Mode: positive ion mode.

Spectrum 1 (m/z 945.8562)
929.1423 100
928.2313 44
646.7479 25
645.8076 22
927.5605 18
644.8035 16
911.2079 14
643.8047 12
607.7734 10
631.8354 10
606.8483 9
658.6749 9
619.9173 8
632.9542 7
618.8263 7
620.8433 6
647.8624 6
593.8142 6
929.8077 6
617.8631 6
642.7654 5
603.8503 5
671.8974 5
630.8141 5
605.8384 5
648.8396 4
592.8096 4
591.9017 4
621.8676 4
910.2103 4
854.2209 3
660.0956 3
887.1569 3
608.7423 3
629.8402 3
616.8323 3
Ion formula probably C59H113N2O6+. This ion alone may not settle the call. Some main peaks are unassigned, so the spectrum may be mixed. It comes off at 72.1 min.

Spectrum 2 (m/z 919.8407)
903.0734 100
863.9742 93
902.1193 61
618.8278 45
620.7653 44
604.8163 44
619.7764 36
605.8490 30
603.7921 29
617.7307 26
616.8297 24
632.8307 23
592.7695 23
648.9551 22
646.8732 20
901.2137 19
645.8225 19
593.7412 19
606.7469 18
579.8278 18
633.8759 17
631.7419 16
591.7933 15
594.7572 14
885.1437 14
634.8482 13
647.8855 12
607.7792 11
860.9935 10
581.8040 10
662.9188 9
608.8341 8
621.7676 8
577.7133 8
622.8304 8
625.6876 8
Ion formula probably C57H111N2O6+. This ion alone may not settle the call. It comes off at 72.1 min.

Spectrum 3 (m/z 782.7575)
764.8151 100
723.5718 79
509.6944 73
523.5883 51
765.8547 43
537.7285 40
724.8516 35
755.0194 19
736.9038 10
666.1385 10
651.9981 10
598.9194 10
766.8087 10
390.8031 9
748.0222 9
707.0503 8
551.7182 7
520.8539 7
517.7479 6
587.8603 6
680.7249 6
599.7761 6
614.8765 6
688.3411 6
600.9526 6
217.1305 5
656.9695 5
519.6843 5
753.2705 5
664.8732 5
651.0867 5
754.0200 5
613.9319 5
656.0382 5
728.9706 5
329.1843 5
Ion formula probably C49H100NO5+. A better scan would help confirm this. It comes off at 71.9 min.

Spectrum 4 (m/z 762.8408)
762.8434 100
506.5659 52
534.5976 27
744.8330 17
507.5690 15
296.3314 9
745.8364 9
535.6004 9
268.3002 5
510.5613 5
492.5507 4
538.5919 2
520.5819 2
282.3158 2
[M]+ of C52H108NO; a weak lead is hexadecyl-hydroxy-dioctadecylazanium, CCCCCCCCCCCCCCCCCC[N+](O)(CCCCCCCCCCCCCCCC)CCCCCCCCCCCCCCCCCC or something close to it. Estimated probability 0.68. It comes off at 72.1 min.
Structure candidates for C52H108NO [M]+, most likely first: hexadecyl-hydroxy-dioctadecylazanium, CCCCCCCCCCCCCCCCCC[N+](O)(CCCCCCCCCCCCCCCC)CCCCCCCCCCCCCCCCCC (0.68) | something else (0.32)
Peak assignments: 762.8434 = precursor | 744.8330 = C52H106N+ (H2O lost) | 538.5919 = C36H76NO+ | 534.5976 = C37H76N+ | 510.5613 = C34H72NO+ | 506.5659 = C35H72N+ | 492.5507 = C34H70N+ | 296.3314 = C20H42N+ | 268.3002 = C18H38N+

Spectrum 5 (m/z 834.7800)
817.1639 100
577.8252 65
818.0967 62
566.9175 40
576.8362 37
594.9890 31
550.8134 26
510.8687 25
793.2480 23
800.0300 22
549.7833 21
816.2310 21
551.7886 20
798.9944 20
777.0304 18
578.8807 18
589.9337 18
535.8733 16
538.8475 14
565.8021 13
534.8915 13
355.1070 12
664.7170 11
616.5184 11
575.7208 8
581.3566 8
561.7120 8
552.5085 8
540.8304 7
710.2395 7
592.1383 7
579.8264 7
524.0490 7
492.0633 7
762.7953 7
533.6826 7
Ion formula probably C53H102NO5+. What was isolated is the M+2 isotope of that ion. It comes off at 71.8 min.

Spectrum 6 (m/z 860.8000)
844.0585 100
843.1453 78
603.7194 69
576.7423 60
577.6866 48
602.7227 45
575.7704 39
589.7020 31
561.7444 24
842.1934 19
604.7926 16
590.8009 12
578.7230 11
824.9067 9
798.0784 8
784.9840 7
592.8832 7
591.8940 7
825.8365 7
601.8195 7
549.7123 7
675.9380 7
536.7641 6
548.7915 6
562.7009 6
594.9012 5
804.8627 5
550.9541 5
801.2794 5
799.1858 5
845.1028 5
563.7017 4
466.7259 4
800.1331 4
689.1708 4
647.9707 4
Ion formula probably C55H106NO5+. A better scan would help confirm this. It comes off at 71.9 min.

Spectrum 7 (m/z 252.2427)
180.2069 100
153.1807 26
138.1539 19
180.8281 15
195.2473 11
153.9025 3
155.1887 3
Ion formula C15H30N3+; adduct and structure open. A better scan would help confirm this. Some main peaks are unassigned, so the spectrum may be mixed. It comes off at 71.8 min.

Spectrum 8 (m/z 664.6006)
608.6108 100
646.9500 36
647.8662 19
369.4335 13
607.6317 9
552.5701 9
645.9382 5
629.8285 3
Likely inorganic or metal-containing ion. A better scan would help confirm this. Estimated probability 0.71. It comes off at 72.1 min.

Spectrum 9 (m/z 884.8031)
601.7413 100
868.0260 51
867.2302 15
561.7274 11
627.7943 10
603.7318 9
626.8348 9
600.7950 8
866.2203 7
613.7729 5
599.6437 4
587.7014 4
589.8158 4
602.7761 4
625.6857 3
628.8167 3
Ion formula probably C57H106NO5+. A better scan would help confirm this. It comes off at 71.8 min.

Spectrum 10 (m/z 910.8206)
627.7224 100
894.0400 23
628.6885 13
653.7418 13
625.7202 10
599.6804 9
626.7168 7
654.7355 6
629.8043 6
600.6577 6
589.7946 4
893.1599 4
Ion formula probably C59H108NO5+. A better scan would help confirm this. It comes off at 72.0 min.

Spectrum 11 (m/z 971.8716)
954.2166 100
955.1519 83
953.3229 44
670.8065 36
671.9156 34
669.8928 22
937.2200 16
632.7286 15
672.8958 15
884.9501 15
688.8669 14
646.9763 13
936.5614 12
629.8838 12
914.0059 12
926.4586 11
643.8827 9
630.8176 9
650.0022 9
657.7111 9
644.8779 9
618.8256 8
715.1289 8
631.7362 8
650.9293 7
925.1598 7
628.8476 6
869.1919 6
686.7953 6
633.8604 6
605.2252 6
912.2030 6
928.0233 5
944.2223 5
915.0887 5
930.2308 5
Ion formula probably C61H115N2O6+. This ion alone may not settle the call. Some main peaks are unassigned, so the spectrum may be mixed. It comes off at 72.2 min.

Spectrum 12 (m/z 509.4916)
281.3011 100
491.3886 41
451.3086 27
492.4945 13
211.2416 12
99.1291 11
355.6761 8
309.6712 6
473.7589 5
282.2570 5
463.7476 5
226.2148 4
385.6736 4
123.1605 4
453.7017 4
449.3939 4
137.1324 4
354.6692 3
Ion formula probably C33H65O3+. A better scan would help confirm this. It comes off at 71.9 min.

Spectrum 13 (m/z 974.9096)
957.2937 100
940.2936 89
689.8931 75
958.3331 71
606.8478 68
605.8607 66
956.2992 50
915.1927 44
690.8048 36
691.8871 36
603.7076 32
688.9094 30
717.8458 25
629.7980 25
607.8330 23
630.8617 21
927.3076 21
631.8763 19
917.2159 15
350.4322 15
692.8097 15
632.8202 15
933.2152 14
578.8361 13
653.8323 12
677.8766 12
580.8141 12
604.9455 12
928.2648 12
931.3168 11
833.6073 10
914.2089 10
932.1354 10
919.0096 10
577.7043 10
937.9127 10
Ion formula probably C62H120NO6+. It comes off at 72.3 min.

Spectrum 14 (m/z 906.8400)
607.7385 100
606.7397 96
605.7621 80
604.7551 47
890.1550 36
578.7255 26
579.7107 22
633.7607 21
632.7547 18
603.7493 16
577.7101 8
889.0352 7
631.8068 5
Ion formula probably C57H112NO6+. A better scan would help confirm this. It comes off at 72.1 min.

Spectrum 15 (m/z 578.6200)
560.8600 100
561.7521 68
Ion formula probably C39H80NO+. A better scan would help confirm this. It comes off at 71.9 min.

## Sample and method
Organism or sample type: Homo sapiens
MS platform: LTQ Orbitrap Velos
Run details: time: 12 h; material: primary human airway epithelial cells; method: lipidomics LC-MS/MS positive mode, HSS T3 column, LTQ Orbitrap Velos; treatment: icMERS-CoV infection
Dataset: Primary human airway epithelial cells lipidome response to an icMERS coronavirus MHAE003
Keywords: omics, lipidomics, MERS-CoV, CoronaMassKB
